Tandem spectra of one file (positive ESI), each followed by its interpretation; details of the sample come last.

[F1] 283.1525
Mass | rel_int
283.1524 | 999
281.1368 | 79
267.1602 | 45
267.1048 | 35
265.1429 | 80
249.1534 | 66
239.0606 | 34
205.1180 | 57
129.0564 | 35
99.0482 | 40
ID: Best ion formula, uncertain: C15H23O5+. This scan alone may not settle the call. RT = 2.4 min

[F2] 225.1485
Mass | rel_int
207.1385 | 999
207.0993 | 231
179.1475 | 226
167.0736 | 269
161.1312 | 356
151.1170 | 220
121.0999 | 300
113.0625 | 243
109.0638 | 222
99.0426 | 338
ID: The ion is C13H21O3+. RT = 2.5 min

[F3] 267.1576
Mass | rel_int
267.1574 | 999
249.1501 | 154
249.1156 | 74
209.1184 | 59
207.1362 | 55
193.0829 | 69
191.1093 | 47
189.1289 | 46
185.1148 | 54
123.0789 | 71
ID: Likely formula C15H22O4 ([M+H]+, ion C15H23O4+). RT = 2.5 min

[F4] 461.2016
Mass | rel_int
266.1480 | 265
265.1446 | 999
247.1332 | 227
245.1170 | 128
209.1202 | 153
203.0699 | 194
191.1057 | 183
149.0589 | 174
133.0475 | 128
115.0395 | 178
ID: [M+H]+ of C21H32O11; a weak lead is CC(CCc1ccc(O)cc1)OC1OC(COC2OCC(O)(CO)C2O)C(O)C(O)C1O or something close to it. RT = 2.6 min.
Peaks:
  115.0395 C5H7O3+
  149.0589 C9H9O2+
  191.1057 C12H15O2+
  203.0699 C12H11O3+
  245.1170 C15H17O3+
  247.1332 C15H19O3+
  265.1446 C15H21O4+

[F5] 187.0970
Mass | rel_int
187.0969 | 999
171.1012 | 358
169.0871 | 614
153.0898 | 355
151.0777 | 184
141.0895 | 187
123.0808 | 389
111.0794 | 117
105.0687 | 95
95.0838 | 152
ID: Likely formula C9H14O4 ([M+H]+, ion C9H15O4+). RT = 2.4 min

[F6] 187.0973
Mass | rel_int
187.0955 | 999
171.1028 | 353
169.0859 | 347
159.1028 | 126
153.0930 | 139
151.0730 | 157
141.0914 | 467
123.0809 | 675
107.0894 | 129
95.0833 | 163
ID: Likely formula C9H14O4 ([M+H]+, ion C9H15O4+). RT = 2.4 min

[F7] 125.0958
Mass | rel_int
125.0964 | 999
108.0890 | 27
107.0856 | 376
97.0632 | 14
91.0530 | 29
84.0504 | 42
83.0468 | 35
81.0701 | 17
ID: Likely formula C8H12O ([M+H]+, ion C8H13O+). RT = 2.5 min.
Peaks:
  81.0701 C6H9+ (C2H4O lost)
  91.0530 C7H7+ (CH6O lost)
  107.0856 C8H11+ (H2O lost)
  125.0964 C8H13O+ (precursor)
Ranked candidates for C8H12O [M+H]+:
  3,6-dimethylcyclohex-3-en-1-one, CC1=CCC(C)C(=O)C1 0.08
  6-Methyl-3,5-heptadien-2-one, CC(=O)C=CC=C(C)C 0.08
  4,6-dimethylcyclohex-3-en-1-one, CC1=CCC(=O)C(C)C1 0.05
  3,5,5-trimethyl-2-cyclopenten-1-one, CC1=CC(=O)C(C)(C)C1 0.03
  none of these 0.76

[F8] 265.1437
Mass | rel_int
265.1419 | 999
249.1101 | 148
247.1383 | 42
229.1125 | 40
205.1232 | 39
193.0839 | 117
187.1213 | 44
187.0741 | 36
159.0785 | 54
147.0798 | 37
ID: The ion is C15H21O4+. RT = 2.6 min

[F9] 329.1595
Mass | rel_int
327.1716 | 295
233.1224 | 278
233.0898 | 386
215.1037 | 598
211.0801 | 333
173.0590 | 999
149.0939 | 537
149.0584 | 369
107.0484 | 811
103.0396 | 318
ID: The ion is C16H25O7+. This scan alone may not settle the call. RT = 2.6 min

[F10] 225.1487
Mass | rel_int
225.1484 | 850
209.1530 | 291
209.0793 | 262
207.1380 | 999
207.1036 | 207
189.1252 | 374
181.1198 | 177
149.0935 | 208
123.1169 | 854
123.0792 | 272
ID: The ion is C13H21O3+. RT = 2.4 min

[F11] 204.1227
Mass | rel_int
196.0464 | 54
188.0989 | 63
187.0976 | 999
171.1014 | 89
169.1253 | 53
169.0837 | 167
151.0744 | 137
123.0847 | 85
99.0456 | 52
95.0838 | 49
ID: Likely formula C9H14O4 ([M+NH4]+, ion C9H18NO4+). This scan alone may not settle the call. RT = 2.3 min.
Peaks:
  151.0744 C9H11O2+ (2 H2O + NH3 lost)
  187.0976 C9H15O4+ (NH3 lost)

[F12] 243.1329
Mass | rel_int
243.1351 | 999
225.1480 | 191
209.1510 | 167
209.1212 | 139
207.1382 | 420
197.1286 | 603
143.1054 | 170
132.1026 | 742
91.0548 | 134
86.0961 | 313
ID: Best ion formula, uncertain: C11H19N2O4+. Class: Carboxylic acids and derivatives. RT = 2.4 min.
Peaks:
  86.0961 C5H12N+
  91.0548 C7H7+
  132.1026 C6H14NO2+
  143.1054 C8H15O2+
  197.1286 C10H17N2O2+ (CH2O2 lost)
  243.1351 C11H19N2O4+ (precursor)
Ranked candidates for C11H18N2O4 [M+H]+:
  Pyroglutamylleucine, CC(C)CC(NC(=O)C1CCC(=O)N1)C(=O)O 0.31
  none of these 0.69

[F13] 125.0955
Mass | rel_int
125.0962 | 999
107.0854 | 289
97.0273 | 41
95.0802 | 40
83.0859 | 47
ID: Likely formula C8H12O ([M+H]+, ion C8H13O+). RT = 2.5 min.
Peaks:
  83.0859 C6H11+ (C2H2O lost)
  107.0854 C8H11+ (H2O lost)
  125.0962 C8H13O+ (precursor)
Ranked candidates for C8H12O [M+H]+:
  1-cyclohex-3-en-1-ylethanone, CC(=O)C1CC=CCC1 0.14
  none of these 0.86

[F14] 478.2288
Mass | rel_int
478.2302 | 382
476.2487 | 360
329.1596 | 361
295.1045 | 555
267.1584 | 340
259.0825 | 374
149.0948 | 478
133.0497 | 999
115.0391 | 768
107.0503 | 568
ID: [M+NH4]+ of C21H32O11; a weak lead is CC(CCc1ccc(O)cc1)OC1OC(COC2OCC(O)(CO)C2O)C(O)C(O)C1O or something close to it. Class: Fatty Acyls. RT = 2.6 min.
Peaks:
  107.0503 C7H7O+
  115.0391 C5H7O3+
  133.0497 C5H9O4+
  149.0948 C10H13O+
  259.0825 C11H15O7+
  267.1584 C15H23O4+
  295.1045 C11H19O9+
  329.1596 C16H25O7+
  478.2302 C21H36NO11+ (precursor)
Ranked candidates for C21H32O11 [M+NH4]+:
  CC(CCc1ccc(O)cc1)OC1OC(COC2OCC(O)(CO)C2O)C(O)C(O)C1O 0.24
  none of these 0.76

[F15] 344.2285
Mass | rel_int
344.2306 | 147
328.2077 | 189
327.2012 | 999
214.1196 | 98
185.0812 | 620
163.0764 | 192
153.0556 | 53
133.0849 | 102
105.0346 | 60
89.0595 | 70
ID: Likely heptaethylene glycol, OCCOCCOCCOCCOCCOCCOCCO (C14H30O8, [M+NH4]+). This scan alone may not settle the call. RT = 2.3 min.
Peaks:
  89.0595 C4H9O2+
  105.0346 C7H5O+
  133.0849 C6H13O3+
  153.0556 C8H9O3+
  163.0764 C10H11O2+
  185.0812 C9H13O4+
  327.2012 C14H31O8+ (NH3 lost)
  344.2306 C14H34NO8+ (precursor)
Ranked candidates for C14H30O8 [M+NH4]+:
  heptaethylene glycol, OCCOCCOCCOCCOCCOCCOCCO 0.83
  none of these 0.17

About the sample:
Source given for the study: Homo sapiens
Acquired on: maXis
Preparation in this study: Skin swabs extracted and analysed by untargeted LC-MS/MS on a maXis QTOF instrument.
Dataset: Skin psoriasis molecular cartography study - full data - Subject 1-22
Keywords: Skin, Psoriasis
